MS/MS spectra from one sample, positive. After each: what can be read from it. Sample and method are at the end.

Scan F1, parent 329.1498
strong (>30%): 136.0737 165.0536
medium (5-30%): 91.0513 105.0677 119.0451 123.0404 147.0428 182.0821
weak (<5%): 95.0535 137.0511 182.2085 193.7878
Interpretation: C18H21N2O4+; most likely C18H20N2O4 as [M+H]+. No structure assigned. Class: Carboxylic acids and derivatives. Retention 16.1 min.
Peaks: 91.0513 C2H7N2O2+ | 119.0451 C3H7N2O3+ | 123.0404 C2H7N2O4+ | 136.0737 C8H10NO+ | 147.0428 C9H7O2+ | 165.0536 C9H9O3+ | 182.0821 C9H12NO3+

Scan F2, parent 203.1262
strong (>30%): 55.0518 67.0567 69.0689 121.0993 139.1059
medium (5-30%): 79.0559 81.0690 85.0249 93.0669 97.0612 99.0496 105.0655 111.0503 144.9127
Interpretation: Tentative composition C10H19O4+. A better scan would help confirm this. Much of the strong signal is not assigned to this ion. Retention 16.2 min.

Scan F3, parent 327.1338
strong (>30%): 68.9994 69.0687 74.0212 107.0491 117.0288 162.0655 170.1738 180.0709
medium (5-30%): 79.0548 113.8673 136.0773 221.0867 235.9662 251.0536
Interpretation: C18H19N2O4+; most likely C18H18N2O4 as [M+H]+. No structure assigned. A better scan would help confirm this. Retention 16.3 min.
Chance of each structure for C18H18N2O4 [M+H]+: 0.16 O=C1NC(Cc2ccc(O)cc2)C(=O)NC1Cc1ccc(O)cc1 | 0.84 something else
Peaks: 69.0687 C5H9+ | 79.0548 C6H7+ | 107.0491 C7H7O+ | 117.0288 C3H5N2O3+ | 136.0773 C8H10NO+

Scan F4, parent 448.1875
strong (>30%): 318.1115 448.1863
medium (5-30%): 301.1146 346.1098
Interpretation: Tentative composition C25H26N3O5+. Retention 16.5 min.
Chance of each structure for C25H25N3O5 [M+H]+: 0.28 COc1ccc(-c2cc(C(N)=O)c3[nH]c4ccc(ON5CCOCC5)cc4c3c2)cc1OC | 0.72 something else
Peaks: 301.1146 C16H17N2O4+ | 448.1863 C25H26N3O5+ precursor

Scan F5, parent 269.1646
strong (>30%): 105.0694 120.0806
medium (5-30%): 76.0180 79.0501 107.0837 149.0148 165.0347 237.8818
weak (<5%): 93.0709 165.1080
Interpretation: C17H21N2O+; most likely C17H20N2O as [M+H]+. No structure assigned. Retention 16.5 min.
Peaks: 93.0709 C7H9+ | 105.0694 C8H9+ | 107.0837 C8H11+ | 120.0806 C8H10N+

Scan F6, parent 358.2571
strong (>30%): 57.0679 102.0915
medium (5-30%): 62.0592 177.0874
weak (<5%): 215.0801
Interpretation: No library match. No confident formula. Small ions: 62.0592 C2H8NO+, 57.0679 C4H9+. Retention 16.5 min.

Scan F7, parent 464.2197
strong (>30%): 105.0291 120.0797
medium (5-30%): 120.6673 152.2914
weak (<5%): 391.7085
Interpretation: Tentative composition C26H30N3O5+. Retention 16.7 min.
Chance of each structure for C26H26N2O5 [M+NH4]+: 0.15 COC(=O)C(Cc1ccc(OC(=O)c2ccccc2)cc1)NC(=O)C(N)Cc1ccccc1 | 0.85 something else
Peaks: 105.0291 C2H5N2O3+ | 120.0797 C8H10N+

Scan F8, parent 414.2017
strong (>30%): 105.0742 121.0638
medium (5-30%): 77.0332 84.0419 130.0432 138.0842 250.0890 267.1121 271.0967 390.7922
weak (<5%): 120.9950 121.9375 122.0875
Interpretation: C22H28N3O5+; most likely C22H27N3O5 as [M+H]+. No structure assigned. A better scan would help confirm this. Retention 16.8 min.
Peaks: 121.0638 C8H9O+ | 267.1121 C16H15N2O2+ | 271.0967 C16H15O4+

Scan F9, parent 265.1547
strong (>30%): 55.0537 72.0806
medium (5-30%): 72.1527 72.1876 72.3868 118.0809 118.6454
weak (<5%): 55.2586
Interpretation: Tentatively Valylphenylalanine, CC(C)C(N)C(=O)NC(Cc1ccccc1)C(=O)O or a related isomer (C14H20N2O3, [M+H]+). Class: Carboxylic acids and derivatives. Retention 16.8 min.
Chance of each structure for C14H20N2O3 [M+H]+: 0.65 Valylphenylalanine, CC(C)C(N)C(=O)NC(Cc1ccccc1)C(=O)O | 0.35 something else
Peaks: 55.0537 C4H7+ | 72.0806 C4H10N+

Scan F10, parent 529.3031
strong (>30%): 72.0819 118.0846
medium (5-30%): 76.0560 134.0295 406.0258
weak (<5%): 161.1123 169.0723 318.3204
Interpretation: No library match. No confident formula. Small ions: 118.0846 C5H12NO2+, 72.0819 C4H10N+. Retention 16.9 min.

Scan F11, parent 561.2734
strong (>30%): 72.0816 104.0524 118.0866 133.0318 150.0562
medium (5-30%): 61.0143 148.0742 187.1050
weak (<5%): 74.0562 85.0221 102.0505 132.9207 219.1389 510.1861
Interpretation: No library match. No confident formula. Small ions: 118.0866 C5H12NO2+, 72.0816 C4H10N+. Retention 17.2 min.

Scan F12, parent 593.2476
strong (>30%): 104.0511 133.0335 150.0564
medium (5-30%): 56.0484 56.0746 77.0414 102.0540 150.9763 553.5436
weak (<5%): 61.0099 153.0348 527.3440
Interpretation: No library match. No confident formula. Small ions: 102.0540 C4H8NO2+, 56.0484 C3H6N+. Retention 17.3 min.

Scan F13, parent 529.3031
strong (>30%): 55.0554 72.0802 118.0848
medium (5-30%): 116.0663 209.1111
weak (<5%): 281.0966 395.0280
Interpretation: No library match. No confident formula. Small ions: 118.0848 C5H12NO2+, 72.0802 C4H10N+, 55.0554 C4H7+. Retention 17.3 min.

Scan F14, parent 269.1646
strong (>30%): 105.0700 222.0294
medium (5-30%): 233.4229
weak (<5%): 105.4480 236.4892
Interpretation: Likely 1,3-Diphenethylurea, O=C(NCCc1ccccc1)NCCc1ccccc1 (C17H20N2O, [M+H]+). A better scan would help confirm this. Retention 17.5 min.
Chance of each structure for C17H20N2O [M+H]+: 0.77 1,3-Diphenethylurea, O=C(NCCc1ccccc1)NCCc1ccccc1 | 0.23 something else
Peaks: 105.0700 C8H9+ from *CCc1ccccc1

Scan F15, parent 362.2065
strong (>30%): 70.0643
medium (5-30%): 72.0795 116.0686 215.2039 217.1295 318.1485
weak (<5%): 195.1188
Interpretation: C19H28N3O4+; most likely C19H27N3O4 as [M+H]+. No structure assigned. Class: Carboxylic acids and derivatives. Retention 17.7 min.
Chance of each structure for C19H27N3O4 [M+H]+: 0.46 Pro-Phe-Val, CC(C)C(NC(=O)C(Cc1ccccc1)NC(=O)C1CCCN1)C(=O)O | 0.05 Val-Pro-Phe, CC(C)C(N)C(=O)N1CCCC1C(=O)NC(Cc1ccccc1)C(=O)O | 0.49 something else
Peaks: 70.0643 C4H8N+ | 72.0795 C4H10N+ | 116.0686 C5H10NO2+

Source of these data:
Sample origin: Streptomyces sp.
MS platform: 6530A Q-TOF LC/MS
Run details: latitude and longitude as deposited: 18.06 N, 89.48 W; strain: KL118A
Title: Mexican Actinobacterial Isolates
Repository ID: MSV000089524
